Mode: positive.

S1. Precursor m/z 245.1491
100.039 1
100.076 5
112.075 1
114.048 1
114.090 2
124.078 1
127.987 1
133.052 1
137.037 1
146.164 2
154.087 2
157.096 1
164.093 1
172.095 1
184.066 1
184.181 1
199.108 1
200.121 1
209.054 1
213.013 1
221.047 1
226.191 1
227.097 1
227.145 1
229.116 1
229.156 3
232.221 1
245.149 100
Low-mass fragments fit 164.093 C7H10N5+, 112.075 C6H10NO+, 100.039 C4H6NO2+. Formula: undetermined. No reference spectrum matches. tR 0.6 min.

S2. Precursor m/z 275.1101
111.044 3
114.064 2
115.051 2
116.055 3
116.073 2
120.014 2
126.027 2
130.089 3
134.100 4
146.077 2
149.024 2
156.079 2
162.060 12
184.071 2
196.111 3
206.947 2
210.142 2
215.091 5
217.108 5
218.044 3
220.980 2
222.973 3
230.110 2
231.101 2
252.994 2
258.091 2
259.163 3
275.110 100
Low-mass fragments fit 111.044 C6H7O2+. Formula: undetermined. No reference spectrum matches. tR 0.7 min.

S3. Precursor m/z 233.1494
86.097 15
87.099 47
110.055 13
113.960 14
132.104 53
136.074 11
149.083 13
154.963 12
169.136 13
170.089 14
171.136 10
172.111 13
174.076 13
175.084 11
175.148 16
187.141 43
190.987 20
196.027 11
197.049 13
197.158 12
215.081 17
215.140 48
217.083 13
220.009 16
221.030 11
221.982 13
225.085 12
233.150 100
Neutral losses: C3H9N to 174.076. Formula: undetermined. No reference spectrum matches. tR 0.8 min.

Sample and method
Organism or sample type: Homo sapiens
MS platform: maXis
Study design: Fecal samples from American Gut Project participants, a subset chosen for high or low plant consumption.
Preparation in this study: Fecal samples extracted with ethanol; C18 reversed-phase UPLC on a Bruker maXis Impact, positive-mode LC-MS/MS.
Method: C18 RP-UPLC, Bruker maXis Impact, positive mode
Material: feces
Extract: ethanol
Data set: AGP high/low plant consumption subset
Keywords: fecal, human
Accession: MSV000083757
